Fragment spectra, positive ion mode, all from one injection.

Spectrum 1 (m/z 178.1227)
58.0656; 197 C3H8N+ / 88.0215; 62 / 91.0541; 114 C7H7+ loss of C4H9NO / 119.0493; 520 C8H7O+ loss of C3H9N / 120.0525; 38 / 131.9759; 27 / 155.9748; 90 / 156.9772; 24 / 172.9525; 60 / 174.9850; 90 / 178.1227; 999 C11H16NO+ (precursor)
Annotation: Composition C11H16NO+; not identified further. A better scan would help confirm this. (p = 0.97). RT = 8.9 min.
Structure candidates for C11H16NO [M]+, most likely first: (2-formylphenyl)methyl-trimethylazanium, C[N+](C)(C)Cc1ccccc1C=O, p=0.25 | (3-formylphenyl)methyl-trimethylazanium, C[N+](C)(C)Cc1cccc(C=O)c1, p=0.20 | trimethyl(phenacyl)azanium, C[N+](C)(C)CC(=O)c1ccccc1, p=0.09 | something else, p=0.46

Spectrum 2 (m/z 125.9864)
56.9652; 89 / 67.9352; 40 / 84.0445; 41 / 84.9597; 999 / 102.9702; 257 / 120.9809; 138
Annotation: Reads as calcium adduct ion (CaC3H4NO2+). (p = 0.65). RT = 8.8 min

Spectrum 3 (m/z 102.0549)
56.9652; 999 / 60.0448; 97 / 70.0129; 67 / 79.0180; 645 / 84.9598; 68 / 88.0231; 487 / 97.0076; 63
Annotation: Best ion formula, uncertain: C4H8NO2+. Much of the strong signal is not assigned to this ion. RT = 8.9 min

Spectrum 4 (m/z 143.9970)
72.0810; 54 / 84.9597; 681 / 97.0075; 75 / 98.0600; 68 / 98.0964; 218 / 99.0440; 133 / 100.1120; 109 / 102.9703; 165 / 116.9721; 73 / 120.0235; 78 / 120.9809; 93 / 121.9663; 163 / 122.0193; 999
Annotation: Likely inorganic or metal-containing ion. A better scan would help confirm this. (p = 0.78). RT = 8.8 min

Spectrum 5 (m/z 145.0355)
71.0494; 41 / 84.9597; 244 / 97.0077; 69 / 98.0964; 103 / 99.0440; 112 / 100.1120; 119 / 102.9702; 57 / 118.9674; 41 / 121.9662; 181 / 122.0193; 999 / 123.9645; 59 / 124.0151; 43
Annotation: Best ion formula, uncertain: C6H6N2NaO+. Another ion of the same compound would help confirm this. Much of the strong signal is not assigned to this ion. RT = 9.0 min

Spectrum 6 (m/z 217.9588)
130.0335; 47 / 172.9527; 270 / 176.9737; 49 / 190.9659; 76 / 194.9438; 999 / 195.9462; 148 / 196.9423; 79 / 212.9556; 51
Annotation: Likely inorganic or metal-containing ion. (p = 0.80). RT = 8.9 min

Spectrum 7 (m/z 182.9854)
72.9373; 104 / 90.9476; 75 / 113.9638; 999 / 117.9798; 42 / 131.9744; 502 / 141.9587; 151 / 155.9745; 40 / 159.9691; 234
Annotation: Likely inorganic or metal-containing ion. (p = 0.80). RT = 9.0 min

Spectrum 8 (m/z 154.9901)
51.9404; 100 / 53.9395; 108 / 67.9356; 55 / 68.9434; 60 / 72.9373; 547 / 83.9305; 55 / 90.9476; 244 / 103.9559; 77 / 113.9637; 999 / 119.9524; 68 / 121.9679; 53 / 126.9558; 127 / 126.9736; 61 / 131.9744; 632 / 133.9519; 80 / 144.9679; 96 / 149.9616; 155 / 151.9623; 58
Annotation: Likely inorganic or metal-containing ion. (p = 0.80). RT = 8.9 min

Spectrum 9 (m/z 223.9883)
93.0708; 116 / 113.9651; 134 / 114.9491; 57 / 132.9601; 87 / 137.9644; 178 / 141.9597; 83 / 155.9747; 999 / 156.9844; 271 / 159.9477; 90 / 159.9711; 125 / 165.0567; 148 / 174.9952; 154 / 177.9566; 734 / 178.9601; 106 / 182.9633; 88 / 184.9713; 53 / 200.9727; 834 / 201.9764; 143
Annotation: Likely inorganic or metal-containing ion. (p = 0.80). RT = 9.0 min

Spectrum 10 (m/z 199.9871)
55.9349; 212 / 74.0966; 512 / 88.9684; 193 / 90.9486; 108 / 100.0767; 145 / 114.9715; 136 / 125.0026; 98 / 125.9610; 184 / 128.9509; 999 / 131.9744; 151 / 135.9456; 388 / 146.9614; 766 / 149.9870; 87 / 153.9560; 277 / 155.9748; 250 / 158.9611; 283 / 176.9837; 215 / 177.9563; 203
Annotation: Likely inorganic or metal-containing ion. (p = 0.80). RT = 8.9 min

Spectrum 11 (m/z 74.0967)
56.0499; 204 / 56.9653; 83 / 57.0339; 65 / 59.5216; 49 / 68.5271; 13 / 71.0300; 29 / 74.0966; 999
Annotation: Best ion formula, uncertain: C4H12N+. A better scan would help confirm this. RT = 8.8 min

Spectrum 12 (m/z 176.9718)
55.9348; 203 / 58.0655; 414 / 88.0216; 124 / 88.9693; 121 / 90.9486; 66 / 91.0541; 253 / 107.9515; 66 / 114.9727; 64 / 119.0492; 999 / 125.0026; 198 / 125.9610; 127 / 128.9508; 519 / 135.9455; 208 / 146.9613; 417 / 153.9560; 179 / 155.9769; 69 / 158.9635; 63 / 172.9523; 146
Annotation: Likely inorganic or metal-containing ion. (p = 0.80). RT = 9.0 min

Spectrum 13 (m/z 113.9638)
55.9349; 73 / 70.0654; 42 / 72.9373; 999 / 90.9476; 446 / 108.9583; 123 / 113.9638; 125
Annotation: Likely inorganic or metal-containing ion. (p = 0.80). RT = 8.9 min

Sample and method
Mass spectrometer: Q-Exactive
Run type: blank
Project: Mouse Fecal Metabolites
Accession: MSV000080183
